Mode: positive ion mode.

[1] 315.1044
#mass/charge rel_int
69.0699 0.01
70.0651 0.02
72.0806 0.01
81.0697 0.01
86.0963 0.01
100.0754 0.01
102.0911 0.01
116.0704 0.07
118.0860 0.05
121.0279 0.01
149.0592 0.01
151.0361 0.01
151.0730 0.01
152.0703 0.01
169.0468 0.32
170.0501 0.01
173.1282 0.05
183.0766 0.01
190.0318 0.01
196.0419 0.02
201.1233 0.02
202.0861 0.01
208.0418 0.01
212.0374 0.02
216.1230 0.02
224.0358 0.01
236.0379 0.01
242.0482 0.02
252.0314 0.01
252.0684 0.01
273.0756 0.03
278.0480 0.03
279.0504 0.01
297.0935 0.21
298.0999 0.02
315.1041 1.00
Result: Losses from the precursor: H2O to 297.0935, C6H10O4 to 169.0468. Low-mass fragments fit 118.0860 C5H12NO2+, 116.0704 C5H10NO2+, 70.0651 C4H8N+. Eluted at 0.6 min.

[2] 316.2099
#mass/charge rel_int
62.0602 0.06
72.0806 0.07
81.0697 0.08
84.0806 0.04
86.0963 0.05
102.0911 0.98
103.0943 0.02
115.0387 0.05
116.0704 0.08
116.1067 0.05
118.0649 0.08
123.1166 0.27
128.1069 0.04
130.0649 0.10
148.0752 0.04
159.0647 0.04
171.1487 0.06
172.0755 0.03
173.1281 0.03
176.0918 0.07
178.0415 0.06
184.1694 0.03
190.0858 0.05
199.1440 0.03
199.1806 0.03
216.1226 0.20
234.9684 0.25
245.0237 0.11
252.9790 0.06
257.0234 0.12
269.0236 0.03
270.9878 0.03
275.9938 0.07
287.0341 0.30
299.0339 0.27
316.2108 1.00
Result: Tentatively COC(=O)CCC(=O)OCCN1C(C)(C)CC(O)CC1(C)C or a related isomer (C16H29NO5, [M+H]+). Eluted at 1.9 min.
Fragment ions: m/z 316.2108 precursor; m/z 216.1226 C10H18NO4+; m/z 176.0918 C7H14NO4+; m/z 159.0647 C7H11O4+; m/z 148.0752 C9H10NO+; m/z 130.0649 C9H8N+; m/z 128.1069 C7H14NO+; m/z 123.1166 C9H15+; m/z 118.0649 C8H8N+; m/z 116.1067 C6H14NO+; m/z 116.0704 C5H10NO2+; m/z 115.0387 C5H7O3+; m/z 102.0911 C5H12NO+; m/z 86.0963 C5H12N+; m/z 81.0697 C6H9+; m/z 72.0806 C4H10N+; m/z 62.0602 C2H8NO+
Chance of each structure for C16H29NO5 [M+H]+: COC(=O)CCC(=O)OCCN1C(C)(C)CC(O)CC1(C)C 12%; C=C(CC(=O)OC)OOCCN1C(C)(C)CC(O)CC1(C)C 3%; not listed 85%

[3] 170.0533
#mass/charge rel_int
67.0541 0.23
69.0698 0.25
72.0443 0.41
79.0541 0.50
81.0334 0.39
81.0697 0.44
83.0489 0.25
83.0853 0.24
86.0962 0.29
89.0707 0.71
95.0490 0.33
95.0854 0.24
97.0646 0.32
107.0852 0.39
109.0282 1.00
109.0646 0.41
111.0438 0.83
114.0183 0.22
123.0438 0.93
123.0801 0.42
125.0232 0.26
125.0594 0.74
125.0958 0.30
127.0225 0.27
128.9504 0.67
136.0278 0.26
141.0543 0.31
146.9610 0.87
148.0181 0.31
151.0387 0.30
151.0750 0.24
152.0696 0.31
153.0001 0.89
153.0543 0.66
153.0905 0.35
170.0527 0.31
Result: Low-mass fragments fit 89.0707 C3H9N2O+, 72.0443 C3H6NO+. Eluted at 1.8 min.

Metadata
MS platform: Q Exactive
Sample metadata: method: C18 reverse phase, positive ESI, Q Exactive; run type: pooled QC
Dataset: Chemical and Genetic Fungal Diversity
Tags: LCMS, ALTERNARIA
